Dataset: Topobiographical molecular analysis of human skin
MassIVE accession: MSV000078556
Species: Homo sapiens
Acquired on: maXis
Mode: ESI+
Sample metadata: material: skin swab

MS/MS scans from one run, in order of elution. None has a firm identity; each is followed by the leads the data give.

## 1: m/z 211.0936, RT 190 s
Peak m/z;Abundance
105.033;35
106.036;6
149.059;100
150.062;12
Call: [M+H]+ of C11H14O4, probably 2-(2-Hydroxyethoxy)ethyl benzoate, O=C(OCCOCCO)c1ccccc1. Likely class: Benzene and substituted derivatives.
Ranked candidates for C11H14O4 [M+H]+: 2-(2-Hydroxyethoxy)ethyl benzoate, O=C(OCCOCCO)c1ccccc1 (0.76) | other (0.24)
Peak formulas, by exact mass: 149.059 C9H9O2+ (loss of C2H6O2) | 105.033 C7H5O+ benzoyl

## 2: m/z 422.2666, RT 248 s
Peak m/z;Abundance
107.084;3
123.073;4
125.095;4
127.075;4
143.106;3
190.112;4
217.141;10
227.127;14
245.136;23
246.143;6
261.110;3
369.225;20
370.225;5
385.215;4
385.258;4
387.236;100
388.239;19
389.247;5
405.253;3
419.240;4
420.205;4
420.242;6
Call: Best ion formula, uncertain: C21H38F2NO5+. A better scan would help confirm this.
Ranked candidates for C21H34F2O5 [M+NH4]+: cobiprostone, CCC(C)CC(F)(F)C1(O)CCC2C(CC(=O)C2CCCCCCC(=O)O)O1 (0.30) | other (0.70)
Peak formulas, by exact mass: 387.236 C21H33F2O4+ (loss of H2O + NH3) | 369.225 C21H31F2O3+ (loss of 2 H2O + NH3)

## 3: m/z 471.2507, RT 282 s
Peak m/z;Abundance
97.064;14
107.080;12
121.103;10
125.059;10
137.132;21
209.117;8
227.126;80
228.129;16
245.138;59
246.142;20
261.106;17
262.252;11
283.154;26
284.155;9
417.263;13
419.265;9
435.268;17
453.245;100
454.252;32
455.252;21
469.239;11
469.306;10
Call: Best ion formula, uncertain: C26H40KO5+. Another ion of the same compound would help confirm this.
Peak formulas, by exact mass: 417.263 C25H37O5+ (loss of CH3K) | 283.154 C15H23O5+ | 261.106 C10H22KO5+ | 245.138 C12H21O5+ | 227.126 C12H19O4+ | 209.117 C12H17O3+ | 137.132 C10H17+ | 125.059 C7H9O2+ | 97.064 C6H9O+

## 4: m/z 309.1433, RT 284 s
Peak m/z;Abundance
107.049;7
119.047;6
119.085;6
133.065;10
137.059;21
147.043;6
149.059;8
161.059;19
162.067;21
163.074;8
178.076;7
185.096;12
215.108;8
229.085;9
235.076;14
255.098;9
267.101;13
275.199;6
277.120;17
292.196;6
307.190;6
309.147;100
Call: Reads as calcium adduct ion (CaC12H29O4S+).

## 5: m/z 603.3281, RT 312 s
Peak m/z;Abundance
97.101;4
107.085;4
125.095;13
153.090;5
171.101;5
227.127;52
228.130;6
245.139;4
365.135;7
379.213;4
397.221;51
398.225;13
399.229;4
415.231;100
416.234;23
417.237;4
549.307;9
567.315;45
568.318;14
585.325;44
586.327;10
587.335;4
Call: Best ion formula, uncertain: C30H51O12+.
Peak formulas, by exact mass: 585.325 C30H49O11+ (loss of H2O) | 567.315 C30H47O10+ (loss of 2 H2O) | 549.307 C30H45O9+ (loss of 3 H2O) | 415.231 C21H35O8+ | 397.221 C21H33O7+ | 379.213 C21H31O6+ | 245.139 C12H21O5+ | 227.127 C12H19O4+ | 171.101 C9H15O3+ | 153.090 C9H13O2+ | 125.095 C8H13O+ | 107.085 C8H11+ | 97.101 C7H13+

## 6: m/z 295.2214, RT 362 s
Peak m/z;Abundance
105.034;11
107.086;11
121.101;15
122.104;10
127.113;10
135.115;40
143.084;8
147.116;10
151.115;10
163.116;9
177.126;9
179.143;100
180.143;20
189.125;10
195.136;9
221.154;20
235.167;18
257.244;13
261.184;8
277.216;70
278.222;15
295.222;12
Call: Best ion formula, uncertain: C16H32NaO3+. A better scan would help confirm this.

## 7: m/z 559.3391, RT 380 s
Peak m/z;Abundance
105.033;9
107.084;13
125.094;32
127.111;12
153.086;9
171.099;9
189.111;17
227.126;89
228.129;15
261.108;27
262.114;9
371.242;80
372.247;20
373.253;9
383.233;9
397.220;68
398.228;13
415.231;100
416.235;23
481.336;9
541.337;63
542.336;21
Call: Best ion formula, uncertain: C29H51O10+.
Peak formulas, by exact mass: 541.337 C29H49O9+ (loss of H2O) | 415.231 C21H35O8+ | 397.220 C21H33O7+ | 371.242 C20H35O6+ | 261.108 C15H17O4+ | 227.126 C12H19O4+ | 189.111 C9H17O4+ | 171.099 C9H15O3+ | 127.111 C8H15O+ | 125.094 C8H13O+ | 107.084 C8H11+ | 105.033 C7H5O+

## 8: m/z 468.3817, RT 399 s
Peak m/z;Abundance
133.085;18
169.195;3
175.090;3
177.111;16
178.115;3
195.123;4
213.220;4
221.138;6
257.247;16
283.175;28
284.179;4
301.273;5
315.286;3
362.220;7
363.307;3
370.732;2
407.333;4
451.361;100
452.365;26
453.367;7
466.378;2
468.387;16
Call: [M+NH4]+ of C24H50O7; a weak lead is Hexaethylene glycol monododecyl ether, CCCCCCCCCCCCOCCOCCOCCOCCOCCOCCO or something close to it. Likely class: Organooxygen compounds.
Ranked candidates for C24H50O7 [M+NH4]+: Hexaethylene glycol monododecyl ether, CCCCCCCCCCCCOCCOCCOCCOCCOCCOCCO (0.37) | other (0.63)
Peak formulas, by exact mass: 468.387 C24H54NO7+ precursor | 451.361 C24H51O7+ (loss of NH3) | 407.333 C22H47O6+ (loss of C2H7NO) | 283.175 C12H27O7+ | 257.247 C16H33O2+

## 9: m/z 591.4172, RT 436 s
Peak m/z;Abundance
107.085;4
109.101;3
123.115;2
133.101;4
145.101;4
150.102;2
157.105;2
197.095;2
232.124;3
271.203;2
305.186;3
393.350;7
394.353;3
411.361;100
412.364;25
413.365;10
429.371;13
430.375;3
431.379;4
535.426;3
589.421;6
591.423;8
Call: [M+H]+ of C35H58O7; a weak lead is CCC(CCC(C)C1CCC2C3C(=O)C=C4CC(OC5OC(CO)C(O)C(O)C5O)CCC4(C)C3CCC12C)C(C)C or something close to it. Likely class: Steroids and steroid derivatives.
Ranked candidates for C35H58O7 [M+H]+: CCC(CCC(C)C1CCC2C3C(=O)C=C4CC(OC5OC(CO)C(O)C(O)C5O)CCC4(C)C3CCC12C)C(C)C (0.57) | other (0.43)
Peak formulas, by exact mass: 591.423 C35H59O7+ precursor | 429.371 C29H49O2+ | 411.361 C29H47O+ | 393.350 C29H45+ | 133.101 C10H13+

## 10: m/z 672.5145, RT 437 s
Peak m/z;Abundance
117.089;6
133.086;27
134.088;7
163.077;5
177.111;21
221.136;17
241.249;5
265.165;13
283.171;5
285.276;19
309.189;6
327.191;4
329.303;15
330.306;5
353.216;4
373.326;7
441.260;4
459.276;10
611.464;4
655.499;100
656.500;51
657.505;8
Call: C34H74NO11+; most likely C34H70O11 as [M+NH4]+. No structure assigned. Likely class: Organooxygen compounds.
Ranked candidates for C34H70O11 [M+NH4]+: CCCCCCCCCCCCCCOCCOCCOCCOCCOCCOCCOCCOCCOCCOCCO (0.45) | other (0.55)
Peak formulas, by exact mass: 655.499 C34H71O11+ (loss of NH3) | 611.464 C32H67O10+ (loss of C2H7NO) | 459.276 C20H43O11+ | 353.216 C16H33O8+ | 329.303 C20H41O3+ | 327.191 C21H27O3+ | 309.189 C14H29O7+ | 285.276 C18H37O2+ | 283.171 C12H27O7+ | 265.165 C12H25O6+ | 241.249 C16H33O+ | 221.136 C10H21O5+ | 177.111 C8H17O4+ | 133.086 C6H13O3+ | 117.089 C6H13O2+

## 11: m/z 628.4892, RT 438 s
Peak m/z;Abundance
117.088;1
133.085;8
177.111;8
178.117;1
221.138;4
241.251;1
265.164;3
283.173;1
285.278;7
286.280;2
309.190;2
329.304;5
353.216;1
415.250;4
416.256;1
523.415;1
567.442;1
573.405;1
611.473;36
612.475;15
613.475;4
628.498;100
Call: [M+NH4]+ of C32H66O10; a weak lead is CCCCCCCCCCCCCCOCCOCCOCCOCCOCCOCCOCCOCCOCCO or something close to it. Likely class: Organooxygen compounds.
Ranked candidates for C32H66O10 [M+NH4]+: CCCCCCCCCCCCCCOCCOCCOCCOCCOCCOCCOCCOCCOCCO (0.52) | other (0.48)
Peak formulas, by exact mass: 628.498 C32H70NO10+ precursor | 611.473 C32H67O10+ (loss of NH3) | 415.250 C18H39O10+ | 329.304 C20H41O3+ | 309.190 C14H29O7+ | 285.278 C18H37O2+ | 265.164 C12H25O6+ | 221.138 C10H21O5+ | 177.111 C8H17O4+ | 133.085 C6H13O3+

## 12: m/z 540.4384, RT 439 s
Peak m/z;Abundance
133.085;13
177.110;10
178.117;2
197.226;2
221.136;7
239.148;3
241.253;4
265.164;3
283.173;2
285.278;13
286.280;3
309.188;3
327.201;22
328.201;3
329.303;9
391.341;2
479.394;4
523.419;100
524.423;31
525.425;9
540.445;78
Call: [M+NH4]+ of C28H58O8; a weak lead is CCCCCCCCCCCCCCOCCOCCOCCOCCOCCOCCOCCO or something close to it. Likely class: Organooxygen compounds.
Ranked candidates for C28H58O8 [M+NH4]+: CCCCCCCCCCCCCCOCCOCCOCCOCCOCCOCCOCCO (0.65) | other (0.35)
Peak formulas, by exact mass: 540.445 C28H62NO8+ precursor | 523.419 C28H59O8+ (loss of NH3) | 327.201 C14H31O8+ | 285.278 C18H37O2+

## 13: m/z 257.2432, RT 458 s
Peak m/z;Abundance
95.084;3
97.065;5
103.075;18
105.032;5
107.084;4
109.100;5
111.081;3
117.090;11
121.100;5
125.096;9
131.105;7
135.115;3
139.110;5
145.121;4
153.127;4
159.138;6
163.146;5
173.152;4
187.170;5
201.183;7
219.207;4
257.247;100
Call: C16H33O2+; most likely C16H32O2 as [M+H]+. No structure assigned.
Ranked candidates for C16H32O2 [M+H]+: Methyl pentadecanoate, CCCCCCCCCCCCCCC(=O)OC (0.10) | other (0.90)
Peak formulas, by exact mass: 257.247 C16H33O2+ precursor | 201.183 C12H25O2+ (loss of C4H8) | 187.170 C11H23O2+ (loss of C5H10) | 173.152 C10H21O2+ (loss of C6H12) | 159.138 C9H19O2+ (loss of C7H14) | 145.121 C8H17O2+ | 139.110 C9H15O+ | 135.115 C10H15+ | 131.105 C7H15O2+ | 125.096 C8H13O+ | 121.100 C9H13+ | 117.090 C6H13O2+ | 111.081 C7H11O+ | 109.100 C8H13+ | 107.084 C8H11+ | 103.075 C5H11O2+ | 97.065 C6H9O+ | 95.084 C7H11+

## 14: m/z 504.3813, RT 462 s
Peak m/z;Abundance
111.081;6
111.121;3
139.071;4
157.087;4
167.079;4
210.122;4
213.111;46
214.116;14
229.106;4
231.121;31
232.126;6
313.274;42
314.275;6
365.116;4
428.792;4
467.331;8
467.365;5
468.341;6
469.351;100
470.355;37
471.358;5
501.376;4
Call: Best ion formula, uncertain: C27H54NO7+.
Peak formulas, by exact mass: 469.351 C27H49O6+ (loss of H2O + NH3) | 313.274 C19H37O3+ | 231.121 C11H19O5+ | 229.106 C11H17O5+ | 213.111 C11H17O4+ | 157.087 C8H13O3+ | 111.081 C7H11O+

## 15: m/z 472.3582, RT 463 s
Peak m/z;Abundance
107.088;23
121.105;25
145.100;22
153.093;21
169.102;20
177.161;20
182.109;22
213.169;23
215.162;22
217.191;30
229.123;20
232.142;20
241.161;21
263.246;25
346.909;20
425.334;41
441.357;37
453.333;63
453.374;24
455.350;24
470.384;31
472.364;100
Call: Best ion formula, uncertain: C24H51NNaO6+. Another ion of the same compound would help confirm this.

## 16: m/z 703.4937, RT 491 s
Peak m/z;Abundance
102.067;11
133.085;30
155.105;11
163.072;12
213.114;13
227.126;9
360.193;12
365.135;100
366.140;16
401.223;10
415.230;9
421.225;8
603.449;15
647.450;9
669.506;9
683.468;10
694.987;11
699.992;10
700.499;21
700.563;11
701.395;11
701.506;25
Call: Best ion formula, uncertain: C36H72NaO11+. Another ion of the same compound would help confirm this.

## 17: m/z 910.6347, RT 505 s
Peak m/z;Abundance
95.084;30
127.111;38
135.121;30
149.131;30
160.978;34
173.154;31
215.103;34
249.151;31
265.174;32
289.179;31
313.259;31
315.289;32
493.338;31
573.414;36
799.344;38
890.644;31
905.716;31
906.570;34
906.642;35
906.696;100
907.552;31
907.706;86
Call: C54H88NO10+; most likely C27H42O5 as [2M+NH4]+. No structure assigned. Likely class: Benzene and substituted derivatives. Another ion of the same compound would help confirm this.
Peak formulas, by exact mass: 573.414 C35H57O6+ | 493.338 C25H49O9+ | 315.289 C19H39O3+ | 289.179 C18H25O3+ | 215.103 C14H15O2+ | 173.154 C10H21O2+ | 149.131 C11H17+ | 127.111 C8H15O+ | 95.084 C7H11+

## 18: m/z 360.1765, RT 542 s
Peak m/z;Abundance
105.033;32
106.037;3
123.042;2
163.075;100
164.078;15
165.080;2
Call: Likely Di(propylene glycol) dibenzoate, CC(COCC(C)OC(=O)c1ccccc1)OC(=O)c1ccccc1 or a close isomer (C20H22O5, [M+NH4]+). Likely class: Benzene and substituted derivatives.
Ranked candidates for C20H22O5 [M+NH4]+: Di(propylene glycol) dibenzoate, CC(COCC(C)OC(=O)c1ccccc1)OC(=O)c1ccccc1 (0.34) | 2-(2-benzoyloxypropoxy)propyl benzoate, CC(COC(=O)c1ccccc1)OCC(C)OC(=O)c1ccccc1 (0.14) | 2-(1-benzoyloxypropan-2-yloxy)propyl benzoate, CC(COC(=O)c1ccccc1)OC(C)COC(=O)c1ccccc1 (0.06) | 3-(3-benzoyloxypropoxy)propyl benzoate, O=C(OCCCOCCCOC(=O)c1ccccc1)c1ccccc1 (0.04) | other (0.42)
Peak formulas, by exact mass: 163.075 C10H11O2+ | 105.033 C7H5O+

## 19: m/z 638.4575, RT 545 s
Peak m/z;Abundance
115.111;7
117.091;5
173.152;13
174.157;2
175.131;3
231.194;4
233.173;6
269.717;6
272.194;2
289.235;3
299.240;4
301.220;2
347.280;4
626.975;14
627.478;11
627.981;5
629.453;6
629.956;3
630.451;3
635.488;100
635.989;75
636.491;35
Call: Best ion formula, uncertain: C34H65NNaO8+. Another ion of the same compound would help confirm this. Some main peaks are unassigned, so the spectrum may be mixed.

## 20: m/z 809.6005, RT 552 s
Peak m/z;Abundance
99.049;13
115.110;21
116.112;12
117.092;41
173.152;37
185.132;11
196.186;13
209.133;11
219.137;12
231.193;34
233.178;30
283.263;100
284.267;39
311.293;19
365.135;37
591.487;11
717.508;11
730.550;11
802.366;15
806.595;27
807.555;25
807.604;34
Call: Tentatively the lipid PS 36:0 (C42H82NO10P, [M+NH4]+). A better scan would help confirm this.
Peak formulas, by exact mass: 717.508 C39H74O9P+ (loss of C3H12N2O) | 311.293 C20H39O2+ | 283.263 C18H35O2+ | 231.193 C13H27O3+ | 219.137 C14H19O2+ | 209.133 C16H17+ | 185.132 C14H17+ | 173.152 C10H21O2+ | 117.092 C6H13O2+ | 115.110 C7H15O+

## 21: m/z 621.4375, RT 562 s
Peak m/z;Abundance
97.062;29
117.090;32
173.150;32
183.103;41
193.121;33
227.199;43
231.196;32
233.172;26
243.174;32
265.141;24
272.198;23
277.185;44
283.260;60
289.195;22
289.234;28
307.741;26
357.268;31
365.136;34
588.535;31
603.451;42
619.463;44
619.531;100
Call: Best ion formula, uncertain: C36H61O8+. A better scan would help confirm this.

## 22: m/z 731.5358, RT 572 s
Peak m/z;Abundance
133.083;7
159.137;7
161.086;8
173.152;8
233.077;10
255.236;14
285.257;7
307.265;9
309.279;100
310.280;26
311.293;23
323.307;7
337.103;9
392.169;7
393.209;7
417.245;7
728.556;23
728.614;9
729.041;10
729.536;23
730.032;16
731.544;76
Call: Best ion formula, uncertain: C42H76NaO8+. Another ion of the same compound would help confirm this.
Peak formulas, by exact mass: 731.544 C42H76NaO8+ precursor | 311.293 C20H39O2+ | 309.279 C20H37O2+ | 307.265 C20H35O2+ | 173.152 C10H21O2+ | 159.137 C9H19O2+

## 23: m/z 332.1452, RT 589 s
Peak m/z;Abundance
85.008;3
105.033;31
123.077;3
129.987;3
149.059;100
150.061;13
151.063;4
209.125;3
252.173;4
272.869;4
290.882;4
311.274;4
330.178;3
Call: Likely Diethylene glycol dibenzoate, O=C(OCCOCCOC(=O)c1ccccc1)c1ccccc1 or a close isomer (C18H18O5, [M+NH4]+).
Ranked candidates for C18H18O5 [M+NH4]+: Diethylene glycol dibenzoate, O=C(OCCOCCOC(=O)c1ccccc1)c1ccccc1 (0.48) | other (0.52)
Peak formulas, by exact mass: 149.059 C9H9O2+ | 105.033 C7H5O+
